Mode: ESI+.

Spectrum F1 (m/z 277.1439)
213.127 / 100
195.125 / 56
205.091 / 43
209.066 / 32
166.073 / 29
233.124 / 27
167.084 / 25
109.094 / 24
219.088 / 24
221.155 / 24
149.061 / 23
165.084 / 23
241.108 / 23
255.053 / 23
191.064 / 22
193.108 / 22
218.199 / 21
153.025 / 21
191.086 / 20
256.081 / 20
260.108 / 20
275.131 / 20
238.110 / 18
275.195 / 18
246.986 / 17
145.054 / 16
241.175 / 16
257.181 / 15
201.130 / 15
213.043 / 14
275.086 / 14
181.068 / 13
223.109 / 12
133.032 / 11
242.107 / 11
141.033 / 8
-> Losses from the precursor: H2O + NH3 to 242.107, CH2O2 + H2O to 213.127. Retention time: 4.6 min.

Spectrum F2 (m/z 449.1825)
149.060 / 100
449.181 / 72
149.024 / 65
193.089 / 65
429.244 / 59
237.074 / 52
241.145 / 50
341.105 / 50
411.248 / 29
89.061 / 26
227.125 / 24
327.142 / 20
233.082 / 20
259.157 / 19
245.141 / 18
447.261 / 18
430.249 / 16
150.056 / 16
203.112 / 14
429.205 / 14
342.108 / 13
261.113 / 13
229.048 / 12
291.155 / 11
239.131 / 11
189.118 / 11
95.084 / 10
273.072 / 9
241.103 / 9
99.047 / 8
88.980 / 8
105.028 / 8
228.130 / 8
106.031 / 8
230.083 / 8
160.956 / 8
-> Small ions: 89.061 C4H9O2+. Retention time: 4.6 min.

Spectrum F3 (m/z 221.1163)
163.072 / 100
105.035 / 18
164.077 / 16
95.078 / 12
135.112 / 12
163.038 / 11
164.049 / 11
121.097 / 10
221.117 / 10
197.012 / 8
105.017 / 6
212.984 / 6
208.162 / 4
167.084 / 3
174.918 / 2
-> Ion formula C13H17O3+; adduct and structure open. A better scan would help confirm this. Some main peaks are unassigned, so the spectrum may be mixed. Retention time: 6.1 min.

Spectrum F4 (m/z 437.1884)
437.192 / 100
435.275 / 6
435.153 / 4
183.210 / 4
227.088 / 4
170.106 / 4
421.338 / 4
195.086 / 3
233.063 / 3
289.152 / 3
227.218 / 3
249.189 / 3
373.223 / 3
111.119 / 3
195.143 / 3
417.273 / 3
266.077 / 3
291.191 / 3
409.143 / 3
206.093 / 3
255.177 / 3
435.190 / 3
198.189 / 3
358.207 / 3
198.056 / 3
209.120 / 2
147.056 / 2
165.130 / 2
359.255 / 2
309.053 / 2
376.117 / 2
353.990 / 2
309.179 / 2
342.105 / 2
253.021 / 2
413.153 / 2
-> Tentative composition C24H30NaO6+. This ion alone may not settle the call. Retention time: 5.2 min.

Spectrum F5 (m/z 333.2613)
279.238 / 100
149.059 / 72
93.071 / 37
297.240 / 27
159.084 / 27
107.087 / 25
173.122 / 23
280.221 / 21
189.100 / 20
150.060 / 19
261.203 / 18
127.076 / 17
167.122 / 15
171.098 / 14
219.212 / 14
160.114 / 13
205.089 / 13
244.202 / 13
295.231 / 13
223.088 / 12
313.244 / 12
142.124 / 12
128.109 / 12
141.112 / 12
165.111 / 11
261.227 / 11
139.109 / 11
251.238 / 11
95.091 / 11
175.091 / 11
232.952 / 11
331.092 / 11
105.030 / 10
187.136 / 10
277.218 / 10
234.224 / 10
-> Losses from the precursor: 2 H2O to 297.240. Small ions: 128.109 C7H14NO+, 107.087 C8H11+, 93.071 C7H9+. Retention time: 4.9 min.

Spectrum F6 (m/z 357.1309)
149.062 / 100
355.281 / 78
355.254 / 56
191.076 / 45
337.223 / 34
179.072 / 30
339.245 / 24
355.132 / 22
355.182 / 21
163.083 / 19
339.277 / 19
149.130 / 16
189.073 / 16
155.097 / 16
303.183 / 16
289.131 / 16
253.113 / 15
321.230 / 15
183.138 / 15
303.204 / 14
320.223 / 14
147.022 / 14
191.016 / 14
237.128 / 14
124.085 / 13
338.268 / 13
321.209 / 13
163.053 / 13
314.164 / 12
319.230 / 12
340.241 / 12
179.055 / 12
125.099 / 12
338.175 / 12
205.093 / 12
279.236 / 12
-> Tentative composition C20H21O6+. A better scan would help confirm this. Some main peaks are unassigned, so the spectrum may be mixed. Retention time: 5.1 min.

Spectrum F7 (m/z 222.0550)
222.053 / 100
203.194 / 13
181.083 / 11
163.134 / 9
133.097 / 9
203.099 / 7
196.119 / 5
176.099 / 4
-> Tentative composition C9H13NNaO2S+. This ion alone may not settle the call. Retention time: 3.8 min.

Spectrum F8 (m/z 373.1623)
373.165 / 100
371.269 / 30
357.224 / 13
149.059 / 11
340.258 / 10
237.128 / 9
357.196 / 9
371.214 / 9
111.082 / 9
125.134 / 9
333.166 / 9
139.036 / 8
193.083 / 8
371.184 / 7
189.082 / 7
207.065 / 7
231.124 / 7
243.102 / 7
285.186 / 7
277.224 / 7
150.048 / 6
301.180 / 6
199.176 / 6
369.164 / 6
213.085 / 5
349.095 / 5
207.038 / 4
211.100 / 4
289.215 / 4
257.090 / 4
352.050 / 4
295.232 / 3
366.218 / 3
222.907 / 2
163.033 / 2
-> Small ions: 125.134 C9H17+, 111.082 C7H11O+. Retention time: 5.3 min.

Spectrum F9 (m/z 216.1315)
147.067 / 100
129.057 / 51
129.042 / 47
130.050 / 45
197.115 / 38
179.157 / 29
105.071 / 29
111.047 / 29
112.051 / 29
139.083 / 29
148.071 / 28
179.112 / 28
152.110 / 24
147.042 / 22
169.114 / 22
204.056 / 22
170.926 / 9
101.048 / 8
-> Tentative composition C11H19O4+. The selected precursor is its M+1 isotope peak. Retention time: 4.0 min.

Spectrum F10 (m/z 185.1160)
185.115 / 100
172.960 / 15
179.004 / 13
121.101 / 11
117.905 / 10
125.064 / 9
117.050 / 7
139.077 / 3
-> Tentative composition C10H17O3+. A better scan would help confirm this. Retention time: 4.7 min.

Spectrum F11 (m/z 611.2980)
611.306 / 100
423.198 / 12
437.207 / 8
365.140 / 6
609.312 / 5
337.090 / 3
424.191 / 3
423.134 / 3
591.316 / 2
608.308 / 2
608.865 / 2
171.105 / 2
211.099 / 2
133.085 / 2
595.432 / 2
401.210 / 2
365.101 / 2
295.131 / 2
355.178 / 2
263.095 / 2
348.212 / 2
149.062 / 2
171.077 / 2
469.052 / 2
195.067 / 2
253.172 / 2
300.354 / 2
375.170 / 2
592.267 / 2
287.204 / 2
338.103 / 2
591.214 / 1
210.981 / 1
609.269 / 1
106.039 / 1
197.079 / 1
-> Ion formula C29H48NaO12+; adduct and structure open. This ion alone may not settle the call. Retention time: 5.0 min.

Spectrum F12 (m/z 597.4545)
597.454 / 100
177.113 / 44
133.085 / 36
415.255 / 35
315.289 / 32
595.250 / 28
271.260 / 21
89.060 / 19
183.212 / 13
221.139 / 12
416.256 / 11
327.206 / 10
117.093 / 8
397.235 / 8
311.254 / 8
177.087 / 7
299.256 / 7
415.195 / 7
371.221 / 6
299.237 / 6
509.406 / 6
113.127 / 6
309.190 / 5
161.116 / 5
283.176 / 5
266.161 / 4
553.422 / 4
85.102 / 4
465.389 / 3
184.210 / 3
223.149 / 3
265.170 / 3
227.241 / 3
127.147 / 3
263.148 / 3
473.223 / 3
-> Likely formula C31H64O10 ([M+H]+, ion C31H65O10+). Retention time: 6.8 min.
Peak formulas, by exact mass: 85.102 C6H13+; 89.060 C4H9O2+; 117.093 C6H13O2+; 127.147 C9H19+; 133.085 C6H13O3+; 161.116 C8H17O3+; 177.113 C8H17O4+; 183.212 C13H27+; 221.139 C10H21O5+; 223.149 C17H19+; 263.148 C12H23O6+; 271.260 C17H35O2+; 283.176 C12H27O7+; 299.237 C21H31O+; 299.256 C18H35O3+; 309.190 C14H29O7+; 315.289 C19H39O3+; 415.255 C18H39O10+; 509.406 C27H57O8+ loss of C4H8O2; 597.454 precursor
Candidates for C31H64O10 [M+H]+, with the chance of each: CCCCCCCCCCCCCOCCOCCOCCOCCOCCOCCOCCOCCOCCO: 0.17; CC(C)CCCCCCCCCCOCCOCCOCCOCCOCCOCCOCCOCCOCCO: 0.05; CCCCCCCCCCC(C)COCCOCCOCCOCCOCCOCCOCCOCCOCCO: 0.03; none of these: 0.75

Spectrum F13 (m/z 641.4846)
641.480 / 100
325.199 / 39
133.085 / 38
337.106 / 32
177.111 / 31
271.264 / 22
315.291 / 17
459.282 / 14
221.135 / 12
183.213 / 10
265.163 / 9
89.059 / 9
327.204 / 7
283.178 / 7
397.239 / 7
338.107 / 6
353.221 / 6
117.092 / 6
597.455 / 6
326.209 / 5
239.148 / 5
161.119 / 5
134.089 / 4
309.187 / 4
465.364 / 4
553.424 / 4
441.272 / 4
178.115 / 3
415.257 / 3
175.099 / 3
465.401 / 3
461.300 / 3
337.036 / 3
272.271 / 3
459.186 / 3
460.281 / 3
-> Likely formula C33H68O11 ([M+H]+, ion C33H69O11+). Retention time: 6.7 min.
Peak formulas, by exact mass: 89.059 C4H9O2+; 117.092 C6H13O2+; 133.085 C6H13O3+; 161.119 C8H17O3+; 177.111 C8H17O4+; 183.213 C13H27+; 221.135 C17H17+; 239.148 C10H23O6+; 265.163 C12H25O6+; 271.264 C17H35O2+; 283.178 C12H27O7+; 309.187 C21H25O2+; 315.291 C19H39O3+; 325.199 C18H29O5+; 397.239 C18H37O9+; 415.257 C18H39O10+; 441.272 C20H41O10+; 459.282 C20H43O11+; 597.455 C31H65O10+ loss of C2H4O; 641.480 precursor
Candidates for C33H68O11 [M+H]+, with the chance of each: C13-Alcohol-10-ethoxylate, CCCCCCCCCCCCCOCCOCCOCCOCCOCCOCCOCCOCCOCCOCCO: 0.30; none of these: 0.70

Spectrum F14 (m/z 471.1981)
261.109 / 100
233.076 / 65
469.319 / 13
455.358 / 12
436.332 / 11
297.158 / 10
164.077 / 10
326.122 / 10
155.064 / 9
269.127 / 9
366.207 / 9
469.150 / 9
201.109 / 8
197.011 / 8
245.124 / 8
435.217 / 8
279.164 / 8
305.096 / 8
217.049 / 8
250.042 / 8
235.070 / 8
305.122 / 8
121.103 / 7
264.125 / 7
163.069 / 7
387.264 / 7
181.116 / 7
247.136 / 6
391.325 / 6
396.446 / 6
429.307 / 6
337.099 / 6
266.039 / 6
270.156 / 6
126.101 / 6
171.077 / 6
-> Tentative composition C24H32NaO8+. Retention time: 5.3 min.
Peak formulas, by exact mass: 121.103 C9H13+; 171.077 C10H12NaO+; 201.109 C8H18NaO4+; 233.076 C11H14NaO4+; 247.136 C15H19O3+; 261.109 C13H18NaO4+; 297.158 C12H25O8+

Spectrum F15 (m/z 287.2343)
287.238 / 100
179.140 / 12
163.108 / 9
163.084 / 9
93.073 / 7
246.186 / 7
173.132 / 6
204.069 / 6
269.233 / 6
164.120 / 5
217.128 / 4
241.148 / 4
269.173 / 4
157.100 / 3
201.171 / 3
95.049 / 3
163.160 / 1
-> Tentative composition C20H31O+. A better scan would help confirm this. Retention time: 7.2 min.

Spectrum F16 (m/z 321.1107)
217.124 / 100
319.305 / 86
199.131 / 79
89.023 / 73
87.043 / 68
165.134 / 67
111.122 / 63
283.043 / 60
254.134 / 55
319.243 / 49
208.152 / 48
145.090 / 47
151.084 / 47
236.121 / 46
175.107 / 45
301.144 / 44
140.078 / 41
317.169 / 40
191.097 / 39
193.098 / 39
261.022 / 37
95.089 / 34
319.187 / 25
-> Small ions: 89.023 C3H5O3+, 87.043 C4H7O2+. Retention time: 5.3 min.

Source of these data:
Organism: Homo sapiens
Instrument: maXis
Preparation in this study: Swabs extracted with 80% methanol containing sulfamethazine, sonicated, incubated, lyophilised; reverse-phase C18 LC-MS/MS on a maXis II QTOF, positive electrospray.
Clinical group: deceased
Material: skin swab
Method: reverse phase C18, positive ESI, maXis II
Treatment: decomposition of donor body outdoors
Extract: 80% methanol
Project: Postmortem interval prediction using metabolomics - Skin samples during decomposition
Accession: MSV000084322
